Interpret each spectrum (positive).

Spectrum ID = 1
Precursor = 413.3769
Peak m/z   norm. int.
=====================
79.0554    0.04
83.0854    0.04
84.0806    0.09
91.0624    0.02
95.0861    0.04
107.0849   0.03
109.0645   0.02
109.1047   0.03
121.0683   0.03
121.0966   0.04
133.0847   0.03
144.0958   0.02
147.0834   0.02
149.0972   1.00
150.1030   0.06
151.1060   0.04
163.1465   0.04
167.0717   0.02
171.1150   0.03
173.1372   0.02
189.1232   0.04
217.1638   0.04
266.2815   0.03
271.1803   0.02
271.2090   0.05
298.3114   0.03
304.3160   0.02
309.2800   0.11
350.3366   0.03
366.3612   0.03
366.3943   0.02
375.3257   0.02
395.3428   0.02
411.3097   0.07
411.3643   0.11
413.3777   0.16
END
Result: Best ion formula, uncertain: C29H49O+. Likely class: Prenol lipids. This scan alone may not settle the call. (p = 0.71). tR 6.6 min.
Fragment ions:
95.0861 = C7H11+
149.0972 = C10H13O+
413.3777 = precursor

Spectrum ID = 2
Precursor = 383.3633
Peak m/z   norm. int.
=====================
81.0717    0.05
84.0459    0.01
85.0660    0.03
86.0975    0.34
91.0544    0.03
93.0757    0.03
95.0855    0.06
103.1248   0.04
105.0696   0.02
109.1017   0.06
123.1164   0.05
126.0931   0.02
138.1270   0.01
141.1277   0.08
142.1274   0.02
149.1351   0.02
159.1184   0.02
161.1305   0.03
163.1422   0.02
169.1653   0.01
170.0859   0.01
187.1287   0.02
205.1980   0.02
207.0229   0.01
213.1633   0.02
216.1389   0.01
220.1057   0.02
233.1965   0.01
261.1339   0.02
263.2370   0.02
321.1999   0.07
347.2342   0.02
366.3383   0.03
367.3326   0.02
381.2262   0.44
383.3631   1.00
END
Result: Small ions: 109.1017 C8H13+, 105.0696 C8H9+, 95.0855 C7H11+, 91.0544 C7H7+, 86.0975 C5H12N+, 85.0660 C5H9O+. Formula: undetermined. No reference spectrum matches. tR 4.9 min.

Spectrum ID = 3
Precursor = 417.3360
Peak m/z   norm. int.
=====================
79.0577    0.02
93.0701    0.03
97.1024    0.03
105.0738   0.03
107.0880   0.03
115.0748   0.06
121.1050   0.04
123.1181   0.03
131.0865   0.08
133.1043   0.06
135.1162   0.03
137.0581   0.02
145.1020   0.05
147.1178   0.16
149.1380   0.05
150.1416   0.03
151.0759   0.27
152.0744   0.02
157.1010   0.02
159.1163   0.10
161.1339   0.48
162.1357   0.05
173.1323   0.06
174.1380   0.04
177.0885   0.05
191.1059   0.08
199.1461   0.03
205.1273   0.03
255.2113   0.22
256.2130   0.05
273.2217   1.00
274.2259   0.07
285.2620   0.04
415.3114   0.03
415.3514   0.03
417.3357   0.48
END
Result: [M+H]+ of C27H44O3; probably Tigogenin, CC1CCC2(OC1)OC1CC3C4CCC5CC(O)CCC5(C)C4CCC3(C)C1C2C or a near isomer. (p = 0.73). tR 7.0 min.
Candidates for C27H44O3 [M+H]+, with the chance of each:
Tigogenin, CC1CCC2(OC1)OC1CC3C4CCC5CC(O)CCC5(C)C4CCC3(C)C1C2C: 0.37
CC1CCC2(OC1)OC1CC3C4CCC5CCC(O)CC5(C)C4CCC3(C)C1C2C: 0.21
CC1CCC2(OC1)OC1CC3C4CCC5CCCCC5(C)C4CC(O)C3(C)C1C2C: 0.07
CC1=C(CCC(C)CO)OC2CC3C4CCC5CC(O)CCC5(C)C4CCC3(C)C12: 0.06
other: 0.29
Fragment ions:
131.0865 = C10H11+
145.1020 = C11H13+
147.1178 = C11H15+
151.0759 = C9H11O2+
161.1339 = C12H17+
255.2113 = C19H27+ loss of C8H18O3
273.2217 = C19H29O+ loss of C8H16O2
417.3357 = precursor

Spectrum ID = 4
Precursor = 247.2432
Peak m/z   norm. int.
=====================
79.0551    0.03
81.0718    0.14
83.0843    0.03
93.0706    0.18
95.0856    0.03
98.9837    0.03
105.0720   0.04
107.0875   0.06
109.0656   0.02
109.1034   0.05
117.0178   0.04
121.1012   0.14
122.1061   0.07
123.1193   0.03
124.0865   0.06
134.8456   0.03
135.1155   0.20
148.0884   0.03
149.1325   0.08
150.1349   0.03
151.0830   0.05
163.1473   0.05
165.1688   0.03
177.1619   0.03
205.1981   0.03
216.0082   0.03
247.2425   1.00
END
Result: Ion formula C18H31+; adduct and structure open. This scan alone may not settle the call. tR 5.3 min.

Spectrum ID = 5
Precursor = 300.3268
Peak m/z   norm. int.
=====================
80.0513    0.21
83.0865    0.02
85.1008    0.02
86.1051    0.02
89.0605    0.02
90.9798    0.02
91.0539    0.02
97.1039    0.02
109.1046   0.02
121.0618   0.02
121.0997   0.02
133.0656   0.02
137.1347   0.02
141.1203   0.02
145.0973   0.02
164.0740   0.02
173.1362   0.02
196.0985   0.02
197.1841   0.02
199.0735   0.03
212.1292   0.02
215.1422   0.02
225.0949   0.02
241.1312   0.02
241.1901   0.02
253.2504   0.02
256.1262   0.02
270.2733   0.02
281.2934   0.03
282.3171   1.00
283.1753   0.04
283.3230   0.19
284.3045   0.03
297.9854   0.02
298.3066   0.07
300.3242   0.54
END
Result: Precursor loses H2O to 282.3171. Formula candidates: C19H42NO+ 0.68. If right, neutral C19H41NO, [M+H]+. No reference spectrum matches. tR 7.3 min.

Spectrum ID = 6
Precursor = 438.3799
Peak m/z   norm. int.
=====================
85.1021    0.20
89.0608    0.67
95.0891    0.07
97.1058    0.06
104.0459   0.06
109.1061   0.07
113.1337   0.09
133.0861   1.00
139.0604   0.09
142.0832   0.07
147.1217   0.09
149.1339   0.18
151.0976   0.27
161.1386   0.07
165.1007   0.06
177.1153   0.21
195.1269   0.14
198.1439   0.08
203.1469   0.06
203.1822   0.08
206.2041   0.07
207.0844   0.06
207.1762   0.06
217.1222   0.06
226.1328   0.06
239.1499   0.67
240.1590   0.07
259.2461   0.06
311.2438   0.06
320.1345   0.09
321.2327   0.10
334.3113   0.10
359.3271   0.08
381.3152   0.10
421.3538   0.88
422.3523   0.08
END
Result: C23H52NO6+; most likely C23H48O6 as [M+NH4]+. No structure assigned. (p = 0.80). tR 5.6 min.
Candidates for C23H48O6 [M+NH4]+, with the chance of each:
2-[2-[2-[2-(2-tridecoxyethoxy)ethoxy]ethoxy]ethoxy]ethanol, CCCCCCCCCCCCCOCCOCCOCCOCCOCCO: 0.38
CCCCCCCCCC(CCC)OCCOCCOCCOCCOCCO: 0.04
CCCCCCCC(CCCCC)OCCOCCOCCOCCOCCO: 0.03
CCCCCCCCC(CCCC)OCCOCCOCCOCCOCCO: 0.03
other: 0.52
Fragment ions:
85.1021 = C6H13+
113.1337 = C8H17+
139.0604 = C4H11O5+
149.1339 = C11H17+
151.0976 = C6H15O4+
207.1762 = C14H23O+
239.1499 = C10H23O6+ loss of C13H29N
334.3113 = C22H40NO+ loss of CH12O5
421.3538 = C23H49O6+ loss of NH3
422.3523 = C22H48NO6+ loss of CH4

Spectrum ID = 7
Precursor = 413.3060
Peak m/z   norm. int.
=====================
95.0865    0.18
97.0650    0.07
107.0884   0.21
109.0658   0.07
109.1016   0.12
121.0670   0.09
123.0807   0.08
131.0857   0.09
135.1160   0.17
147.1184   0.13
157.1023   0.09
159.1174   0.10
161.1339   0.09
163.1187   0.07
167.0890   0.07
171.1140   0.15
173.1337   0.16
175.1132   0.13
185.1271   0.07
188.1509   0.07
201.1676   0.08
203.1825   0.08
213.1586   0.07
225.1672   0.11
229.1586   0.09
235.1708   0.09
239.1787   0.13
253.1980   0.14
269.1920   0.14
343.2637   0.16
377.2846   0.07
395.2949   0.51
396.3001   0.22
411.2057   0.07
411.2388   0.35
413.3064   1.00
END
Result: Ion formula C27H41O3+; adduct and structure open. tR 4.7 min.

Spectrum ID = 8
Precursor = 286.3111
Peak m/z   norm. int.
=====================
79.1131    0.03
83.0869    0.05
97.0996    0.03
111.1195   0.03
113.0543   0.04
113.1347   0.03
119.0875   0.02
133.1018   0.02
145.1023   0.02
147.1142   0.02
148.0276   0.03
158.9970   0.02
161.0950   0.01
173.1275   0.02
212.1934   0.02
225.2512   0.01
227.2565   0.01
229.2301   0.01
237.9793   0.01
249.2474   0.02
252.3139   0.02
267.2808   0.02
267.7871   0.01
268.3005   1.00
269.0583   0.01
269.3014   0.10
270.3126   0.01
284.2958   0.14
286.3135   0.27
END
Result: Precursor loses H2O to 268.3005. Formula candidates: C18H40NO+ 0.91. If right, neutral C18H39NO, [M+H]+. Assuming C18H40NO+: main product ions: 268.3005 C18H38N+, 83.0869 C6H11+. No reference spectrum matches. tR 6.5 min.

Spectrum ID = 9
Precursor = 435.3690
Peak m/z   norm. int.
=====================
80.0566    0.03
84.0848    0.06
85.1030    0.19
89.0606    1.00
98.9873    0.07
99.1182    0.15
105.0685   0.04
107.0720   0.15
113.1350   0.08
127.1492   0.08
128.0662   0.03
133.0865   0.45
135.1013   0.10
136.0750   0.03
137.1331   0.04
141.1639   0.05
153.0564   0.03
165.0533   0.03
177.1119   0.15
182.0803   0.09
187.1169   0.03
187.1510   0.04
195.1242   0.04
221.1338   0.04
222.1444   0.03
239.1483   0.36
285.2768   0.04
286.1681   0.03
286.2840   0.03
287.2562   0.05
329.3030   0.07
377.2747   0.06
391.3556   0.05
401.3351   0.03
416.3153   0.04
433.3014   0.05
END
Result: Best ion formula, uncertain: C24H51O6+. This scan alone may not settle the call. (p = 0.72). tR 6.0 min.
Candidates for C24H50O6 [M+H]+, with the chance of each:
CCCCCCCCCCCCCCOCCOCCOCCOCCOCCO: 0.25
CCCCCCCCOCCOCCOCCOCCOCCOCCCCCC: 0.06
other: 0.69
Fragment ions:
99.1182 = C7H15+
127.1492 = C9H19+
141.1639 = C10H21+

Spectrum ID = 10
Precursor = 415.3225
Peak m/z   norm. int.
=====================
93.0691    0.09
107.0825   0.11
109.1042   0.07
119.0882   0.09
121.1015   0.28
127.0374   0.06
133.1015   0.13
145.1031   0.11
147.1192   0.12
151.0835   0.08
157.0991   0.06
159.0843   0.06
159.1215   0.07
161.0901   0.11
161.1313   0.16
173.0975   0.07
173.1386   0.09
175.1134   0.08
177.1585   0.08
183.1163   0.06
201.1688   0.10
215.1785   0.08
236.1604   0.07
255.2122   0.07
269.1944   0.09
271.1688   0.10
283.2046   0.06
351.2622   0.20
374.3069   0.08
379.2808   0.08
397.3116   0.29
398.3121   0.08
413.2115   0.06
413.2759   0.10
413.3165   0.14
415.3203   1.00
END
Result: Small ions: 133.1015 C10H13+, 121.1015 C9H13+. Formula: undetermined. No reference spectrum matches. tR 4.6 min.

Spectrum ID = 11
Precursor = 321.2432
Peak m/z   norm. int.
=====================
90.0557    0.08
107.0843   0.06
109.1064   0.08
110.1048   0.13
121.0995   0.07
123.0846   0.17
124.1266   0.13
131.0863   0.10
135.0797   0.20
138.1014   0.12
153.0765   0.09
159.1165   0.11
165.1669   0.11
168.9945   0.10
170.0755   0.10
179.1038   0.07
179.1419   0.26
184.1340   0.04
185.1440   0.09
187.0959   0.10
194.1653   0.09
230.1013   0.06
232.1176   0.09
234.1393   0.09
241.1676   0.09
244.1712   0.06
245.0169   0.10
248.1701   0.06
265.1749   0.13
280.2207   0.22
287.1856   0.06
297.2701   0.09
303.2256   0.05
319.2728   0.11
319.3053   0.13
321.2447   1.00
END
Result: Best ion formula, uncertain: C20H33O3+. tR 4.7 min.

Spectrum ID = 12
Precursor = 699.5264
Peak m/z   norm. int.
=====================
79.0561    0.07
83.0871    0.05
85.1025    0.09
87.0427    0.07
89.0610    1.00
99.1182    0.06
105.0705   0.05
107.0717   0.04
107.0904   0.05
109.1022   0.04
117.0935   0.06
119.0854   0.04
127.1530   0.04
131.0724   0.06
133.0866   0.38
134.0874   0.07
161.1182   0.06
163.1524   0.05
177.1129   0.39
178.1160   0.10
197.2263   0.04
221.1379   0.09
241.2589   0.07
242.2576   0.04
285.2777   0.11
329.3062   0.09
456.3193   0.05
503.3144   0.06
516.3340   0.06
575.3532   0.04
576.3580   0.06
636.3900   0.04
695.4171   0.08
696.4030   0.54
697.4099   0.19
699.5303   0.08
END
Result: Best ion formula, uncertain: C36H75O12+. This ion alone may not settle the call. (p = 0.53). tR 5.8 min.
Fragment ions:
85.1025 = C6H13+
89.0610 = C4H9O2+
99.1182 = C7H15+
105.0705 = C8H9+
109.1022 = C8H13+
119.0854 = C9H11+
133.0866 = C6H13O3+
161.1182 = C8H17O3+
177.1129 = C8H17O4+
329.3062 = C20H41O3+
699.5303 = precursor

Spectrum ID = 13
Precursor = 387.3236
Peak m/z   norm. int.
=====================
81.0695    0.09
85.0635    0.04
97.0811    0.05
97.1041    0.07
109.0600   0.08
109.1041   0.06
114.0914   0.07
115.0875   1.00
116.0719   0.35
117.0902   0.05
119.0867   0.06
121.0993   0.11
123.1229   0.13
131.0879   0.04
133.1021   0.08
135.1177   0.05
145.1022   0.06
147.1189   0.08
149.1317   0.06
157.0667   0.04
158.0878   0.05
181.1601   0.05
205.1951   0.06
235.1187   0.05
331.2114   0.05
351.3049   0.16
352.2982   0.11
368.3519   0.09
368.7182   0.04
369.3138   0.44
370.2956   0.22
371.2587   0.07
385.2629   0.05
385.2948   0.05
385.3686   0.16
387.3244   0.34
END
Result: C21H43N2O4+; most likely C21H42N2O4 as [M+H]+. No structure assigned. (p = 0.83). tR 4.8 min.
Candidates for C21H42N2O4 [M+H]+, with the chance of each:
CCCCCCCCCCCCCC(O)CC(=O)NCCCC(N)C(=O)O (in silico): 0.05
CCCCCCCCCCCCC(O)CC(=O)NCCCCC(N)C(=O)O (in silico): 0.03
other: 0.92
Fragment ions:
81.0695 = C6H9+
114.0914 = C6H12NO+
115.0875 = C5H11N2O+
116.0719 = C5H10NO2+
119.0867 = C9H11+
133.1021 = C10H13+
135.1177 = C10H15+
145.1022 = C11H13+
157.0667 = C11H9O+
181.1601 = C12H21O+
205.1951 = C15H25+ loss of C6H18N2O4
369.3138 = C21H41N2O3+ loss of H2O
370.2956 = C21H40NO4+ loss of NH3
387.3244 = precursor

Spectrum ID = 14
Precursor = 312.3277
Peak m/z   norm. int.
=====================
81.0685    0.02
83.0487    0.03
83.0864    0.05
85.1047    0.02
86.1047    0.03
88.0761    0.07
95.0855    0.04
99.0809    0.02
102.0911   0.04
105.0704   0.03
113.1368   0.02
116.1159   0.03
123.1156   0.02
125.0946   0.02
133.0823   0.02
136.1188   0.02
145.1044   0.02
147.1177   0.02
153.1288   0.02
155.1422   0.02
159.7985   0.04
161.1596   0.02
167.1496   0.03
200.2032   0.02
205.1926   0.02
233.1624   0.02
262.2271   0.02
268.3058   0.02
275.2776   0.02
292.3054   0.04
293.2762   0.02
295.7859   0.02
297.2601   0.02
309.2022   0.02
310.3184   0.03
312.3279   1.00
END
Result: Best ion formula, uncertain: C20H42NO+. tR 7.6 min.

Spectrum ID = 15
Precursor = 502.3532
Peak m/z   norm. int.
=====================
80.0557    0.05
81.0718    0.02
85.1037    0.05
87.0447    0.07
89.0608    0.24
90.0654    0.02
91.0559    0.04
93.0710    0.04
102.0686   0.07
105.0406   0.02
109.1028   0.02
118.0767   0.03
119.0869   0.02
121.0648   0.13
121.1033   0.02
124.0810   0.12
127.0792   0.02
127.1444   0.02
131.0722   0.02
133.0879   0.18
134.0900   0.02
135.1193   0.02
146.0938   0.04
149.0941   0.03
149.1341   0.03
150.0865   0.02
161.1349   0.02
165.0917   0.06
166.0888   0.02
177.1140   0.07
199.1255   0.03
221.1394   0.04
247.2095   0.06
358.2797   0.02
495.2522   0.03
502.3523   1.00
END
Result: Best ion formula, uncertain: C24H53ClNO7+. This spectrum alone may not be enough to confirm it. (p = 0.52). tR 4.8 min.
Candidates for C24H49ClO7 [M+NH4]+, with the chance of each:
CCCCCCCCCCOCCOCCOCCOCCOCCOCCOCCCl: 0.24
other: 0.76
Fragment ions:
87.0447 = C4H7O2+
93.0710 = C7H9+
109.1028 = C8H13+
119.0869 = C9H11+
121.0648 = C8H9O+
149.1341 = C11H17+
165.0917 = C10H13O2+
199.1255 = C12H20Cl+
502.3523 = precursor

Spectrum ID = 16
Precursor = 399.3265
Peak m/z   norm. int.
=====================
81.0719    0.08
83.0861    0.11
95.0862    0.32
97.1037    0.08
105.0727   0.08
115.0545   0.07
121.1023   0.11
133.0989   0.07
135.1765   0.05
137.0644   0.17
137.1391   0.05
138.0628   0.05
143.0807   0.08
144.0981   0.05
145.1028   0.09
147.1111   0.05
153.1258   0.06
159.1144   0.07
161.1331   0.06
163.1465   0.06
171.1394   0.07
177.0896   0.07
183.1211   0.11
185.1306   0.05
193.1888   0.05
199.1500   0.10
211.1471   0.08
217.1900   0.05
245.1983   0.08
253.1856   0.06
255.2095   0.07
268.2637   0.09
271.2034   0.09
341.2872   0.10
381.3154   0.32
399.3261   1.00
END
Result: Ion formula C27H43O2+; adduct and structure open. tR 4.8 min.

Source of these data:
Organism: Homo sapiens
Acquired on: maXis
Study design: Human fecal swab extracts from a citizen-science cohort were profiled by untargeted LC-MS/MS to explore the stool metabolome. Samples were chosen to contrast antibiotic use history and the number of different plants eaten per week. Swab and solvent blanks were run alongside the samples.
Extract: 90% ethanol
Material: feces (swab extract)
Project: AMG 500 09202016
